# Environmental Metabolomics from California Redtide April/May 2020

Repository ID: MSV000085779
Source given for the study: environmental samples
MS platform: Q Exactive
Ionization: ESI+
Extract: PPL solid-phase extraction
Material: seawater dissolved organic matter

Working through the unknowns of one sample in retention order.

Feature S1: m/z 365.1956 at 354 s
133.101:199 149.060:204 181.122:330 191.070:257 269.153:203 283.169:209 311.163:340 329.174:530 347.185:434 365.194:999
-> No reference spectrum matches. Formula: undetermined. Precursor loses H2O to 347.185, 2 H2O to 329.174.

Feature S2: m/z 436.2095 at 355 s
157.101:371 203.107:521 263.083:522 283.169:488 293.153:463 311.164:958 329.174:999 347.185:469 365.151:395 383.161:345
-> Reads as calcium adduct ion (CaC17H36N2O8+). Confidence 0.63.

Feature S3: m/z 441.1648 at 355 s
109.065:12 163.111:13 181.122:11 325.178:37 343.188:413[C19H28NaO4+ (CH3ClO3 lost)] 347.146:19 361.198:308[C19H30NaO5+ (CHClO2 lost)] 387.178:171 405.188:999[C20H30NaO7+ (HCl lost)] 423.148:16
-> Likely formula C20H31ClO7 ([M+Na]+, ion C20H31ClNaO7+). Confidence 0.87.

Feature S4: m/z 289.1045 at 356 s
81.071:30[C6H9+] 105.070:31[C8H9+] 109.065:37[C7H9O+] 119.086:38[C9H11+] 145.101:33 229.158:30 233.117:51 271.135:39 271.168:51 289.105:999[precursor]
-> Likely formula C14H18O5 ([M+Na]+, ion C14H18NaO5+). Confidence 0.85.

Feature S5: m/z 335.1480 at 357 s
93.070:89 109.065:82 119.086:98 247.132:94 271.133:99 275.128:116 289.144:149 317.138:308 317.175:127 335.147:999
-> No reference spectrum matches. Formula: undetermined. Precursor loses H2O to 317.138, CH2O2 to 289.144, C2H4O2 to 275.128, CH2O2 + H2O to 271.133. Low-mass fragments fit 119.086 C9H11+, 109.065 C7H9O+, 93.070 C7H9+.

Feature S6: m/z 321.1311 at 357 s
95.086:269[C7H11+] 111.117:460[C8H15+] 121.101:161 139.112:819[C9H15O+] 168.138:212 196.133:847 215.128:166[C11H19O4+] 261.110:223[C13H18NaO4+ (C2H4O2 lost)] 303.159:169 321.131:999[precursor]
-> Likely formula C15H22O6 ([M+Na]+, ion C15H22NaO6+). A better scan would help confirm this. Confidence 0.86.

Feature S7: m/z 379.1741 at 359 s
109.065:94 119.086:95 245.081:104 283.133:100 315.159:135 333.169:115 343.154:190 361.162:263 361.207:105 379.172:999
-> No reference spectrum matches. Formula: undetermined. Precursor loses 2 H2O to 343.154, CH2O2 to 333.169, CH2O2 + H2O to 315.159. Low-mass fragments fit 119.086 C9H11+, 109.065 C7H9O+.

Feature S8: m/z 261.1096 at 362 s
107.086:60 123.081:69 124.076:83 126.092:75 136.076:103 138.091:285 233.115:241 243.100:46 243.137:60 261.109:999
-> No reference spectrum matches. Formula: undetermined. Precursor loses H2O to 243.100, CO to 233.115. Low-mass fragments fit 138.091 C8H12NO+, 136.076 C8H10NO+, 126.092 C7H12NO+, 124.076 C7H10NO+, 107.086 C8H11+. Possible markers: 136.076 (tyrosine immonium).

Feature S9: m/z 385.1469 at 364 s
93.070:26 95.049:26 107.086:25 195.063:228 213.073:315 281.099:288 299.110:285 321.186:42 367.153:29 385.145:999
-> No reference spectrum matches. Ranked ion formulas (unconfirmed): C22H25O4S+ 0.20. Low-mass fragments fit 107.086 C8H11+, 95.049 C6H7O+, 93.070 C7H9+.

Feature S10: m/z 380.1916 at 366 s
87.045:999[C4H7O2+] 105.055:191[C4H9O3+] 155.070:699[C8H11O3+] 173.081:404[C8H13O4+] 191.091:315[C8H15O5+] 259.117:265[C12H19O6+] 277.128:123[C12H21O7+] 345.171:110 363.138:67 363.184:75
-> [M+NH4]+ of C16H26O9; best candidate, uncertain: CC(O)CC(=O)OC(C)CC(=O)OC(C)CC(=O)OC(C)CC(=O)O. Class: Carboxylic acids and derivatives. Confidence 0.70.
Candidates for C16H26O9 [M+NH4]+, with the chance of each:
- CC(O)CC(=O)OC(C)CC(=O)OC(C)CC(=O)OC(C)CC(=O)O (0.70)
- not listed (0.30)

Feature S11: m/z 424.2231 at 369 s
91.055:80[C7H7+] 126.055:75[C6H8NO2+] 152.071:215[C8H10NO2+] 234.149:176[C14H20NO2+] 371.188:61 388.204:97[C23H31ClNO2+ (2 H2O lost)] 389.156:89 406.214:999[C23H33ClNO3+ (H2O lost)] 407.169:63 424.228:352[precursor]
-> Tentative composition C23H35ClNO4+. A better scan would help confirm this. Confidence 0.64.

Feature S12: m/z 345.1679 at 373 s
81.070:45[C6H9+] 93.070:39[C7H9+] 107.086:44[C8H11+] 157.101:95[C12H13+] 165.055:56[C9H9O3+] 273.146:195[C15H22NaO3+ (C3H4O2 lost)] 281.154:64 299.164:43 327.159:85 345.168:999[precursor]
-> Tentative composition C18H26NaO5+. Confidence 0.75.

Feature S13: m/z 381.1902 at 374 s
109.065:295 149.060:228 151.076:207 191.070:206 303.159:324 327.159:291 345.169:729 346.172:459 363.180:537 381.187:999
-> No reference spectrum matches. Formula: undetermined. Precursor loses H2O to 363.180, 2 H2O to 345.169, 3 H2O to 327.159. Low-mass fragments fit 151.076 C9H11O2+, 109.065 C7H9O+.

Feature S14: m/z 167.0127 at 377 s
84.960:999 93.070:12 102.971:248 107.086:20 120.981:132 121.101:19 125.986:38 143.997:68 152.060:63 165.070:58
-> Reads as inorganic or metal-containing ion. Confidence 0.80.

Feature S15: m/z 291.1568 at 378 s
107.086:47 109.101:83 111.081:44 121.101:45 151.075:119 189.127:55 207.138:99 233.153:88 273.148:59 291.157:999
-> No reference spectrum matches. Formula: undetermined. Low-mass fragments fit 111.081 C7H11O+, 109.101 C8H13+, 107.086 C8H11+.

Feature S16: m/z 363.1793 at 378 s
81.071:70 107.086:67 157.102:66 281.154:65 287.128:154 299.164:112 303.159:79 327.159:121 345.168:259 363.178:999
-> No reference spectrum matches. Formula: undetermined. Precursor loses 2 H2O to 327.159, C2H4O2 to 303.159, CH2O2 + H2O to 299.164. Low-mass fragments fit 157.102 C12H13+, 107.086 C8H11+.

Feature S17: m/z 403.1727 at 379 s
95.050:26[C6H7O+] 109.065:25[C7H9O+] 125.060:38[C7H9O2+] 163.112:66[C11H15O+] 181.122:62[C11H17O2+] 331.209:245 341.173:30[C19H26NaO4+ (CH2O3 lost)] 359.183:423[C19H28NaO5+ (CO2 lost)] 385.164:55[C20H26NaO6+ (H2O lost)] 403.172:999[precursor]
-> Likely formula C20H28O7 ([M+Na]+, ion C20H28NaO7+). Confidence 0.80.

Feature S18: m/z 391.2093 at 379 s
81.070:21 107.086:23 109.065:29 121.065:38 149.023:999[C8H5O3+] 149.097:22 167.034:88[C8H7O4+] 373.161:36 373.203:61 391.209:694[precursor]
-> Tentative composition C20H32NaO6+. This ion alone may not settle the call. Confidence 0.54.

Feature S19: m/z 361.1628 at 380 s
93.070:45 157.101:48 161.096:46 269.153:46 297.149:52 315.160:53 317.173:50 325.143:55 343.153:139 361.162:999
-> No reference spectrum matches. Ranked ion formulas (unconfirmed): C12H29N2O8S+ 0.41. Precursor loses H2O to 343.153, 2 H2O to 325.143, CO2 to 317.173. Low-mass fragments fit 93.070 C7H9+.

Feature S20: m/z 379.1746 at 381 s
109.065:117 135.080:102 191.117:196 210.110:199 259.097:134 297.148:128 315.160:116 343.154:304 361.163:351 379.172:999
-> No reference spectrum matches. Formula: undetermined. Precursor loses 2 H2O to 343.154, CH2O2 + H2O to 315.160. Low-mass fragments fit 109.065 C7H9O+.

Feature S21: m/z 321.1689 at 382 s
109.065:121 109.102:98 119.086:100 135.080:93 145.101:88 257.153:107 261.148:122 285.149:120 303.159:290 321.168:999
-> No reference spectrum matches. Formula: undetermined. Precursor loses H2O to 303.159, 2 H2O to 285.149, C2H4O2 to 261.148, CH2O2 + H2O to 257.153. Low-mass fragments fit 119.086 C9H11+, 109.102 C8H13+, 109.065 C7H9O+.

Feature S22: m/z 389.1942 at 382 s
81.070:45[C6H9+] 95.050:38[C6H7O+] 95.086:46[C7H11+] 105.070:41[C8H9+] 109.065:45[C7H9O+] 161.096:42[C11H13O+] 345.167:70 371.146:55 371.184:108 389.194:999[precursor]
-> Tentative composition C22H29O6+. A better scan would help confirm this. Confidence 0.60.

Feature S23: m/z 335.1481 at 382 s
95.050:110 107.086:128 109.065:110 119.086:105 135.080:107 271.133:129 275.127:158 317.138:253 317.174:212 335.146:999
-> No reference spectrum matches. Formula: undetermined. Precursor loses H2O to 317.138, C2H4O2 to 275.127, CH2O2 + H2O to 271.133. Low-mass fragments fit 119.086 C9H11+, 109.065 C7H9O+, 107.086 C8H11+, 95.050 C6H7O+.

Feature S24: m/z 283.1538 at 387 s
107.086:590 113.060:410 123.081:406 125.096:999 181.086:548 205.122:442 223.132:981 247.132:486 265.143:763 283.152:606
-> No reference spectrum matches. Formula: undetermined. Precursor loses H2O to 265.143, 2 H2O to 247.132, C2H4O2 to 223.132. Low-mass fragments fit 125.096 C8H13O+, 113.060 C6H9O2+, 107.086 C8H11+.

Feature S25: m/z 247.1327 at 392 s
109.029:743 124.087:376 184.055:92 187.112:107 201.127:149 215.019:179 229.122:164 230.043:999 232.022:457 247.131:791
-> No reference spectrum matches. Formula: undetermined. Precursor loses H2O to 229.122, CH2O2 to 201.127, C2H4O2 to 187.112. Low-mass fragments fit 124.087 C6H10N3+, 109.029 C6H5O2+.

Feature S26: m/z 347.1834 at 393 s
119.086:39[C9H11+] 157.101:41[C12H13+] 203.106:46[C13H15O2+] 269.154:45[C18H21O2+ (H7NaO3 lost)] 283.169:45 301.180:36 311.164:65 329.138:44 329.174:131 347.183:999[precursor]
-> Tentative composition C18H28NaO5+. This ion alone may not settle the call. Confidence 0.58.

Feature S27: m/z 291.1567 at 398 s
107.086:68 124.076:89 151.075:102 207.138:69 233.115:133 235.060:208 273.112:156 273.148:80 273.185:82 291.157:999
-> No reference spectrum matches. Formula: undetermined. Low-mass fragments fit 124.076 C7H10NO+, 107.086 C8H11+.

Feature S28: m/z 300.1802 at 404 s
89.060:178[C4H9O2+] 107.086:131[C8H11+] 113.060:110[C6H9O2+] 125.096:117[C8H13O+] 181.086:170[C10H13O3+] 223.133:420[C13H19O3+ (C2H7NO2 lost)] 225.112:230[C12H17O4+ (C3H9NO lost)] 247.133:170[C15H19O3+ (2 H2O + NH3 lost)] 265.143:608[C15H21O4+ (H2O + NH3 lost)] 283.153:999
-> Likely formula C15H22O5 ([M+NH4]+, ion C15H26NO5+). Confidence 0.97.

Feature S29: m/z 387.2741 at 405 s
81.071:944[C6H9+] 95.086:801[C7H11+] 99.081:703[C6H11O+] 107.086:863[C8H11+] 109.102:619[C8H13+] 123.117:606[C9H15+] 147.117:700[C11H15+] 333.242:601[C21H33O3+ (3 H2O lost)] 343.189:666 351.252:999
-> Likely formula C21H38O6 ([M+H]+, ion C21H39O6+). Confidence 0.81.

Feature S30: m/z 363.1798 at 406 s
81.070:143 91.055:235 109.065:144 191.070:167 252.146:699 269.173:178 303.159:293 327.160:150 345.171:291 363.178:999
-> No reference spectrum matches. Formula: undetermined. Precursor loses 2 H2O to 327.160, C2H4O2 to 303.159. Low-mass fragments fit 109.065 C7H9O+, 91.055 C7H7+, 81.070 C6H9+. Possible markers: 91.055 (benzyl or tropylium).
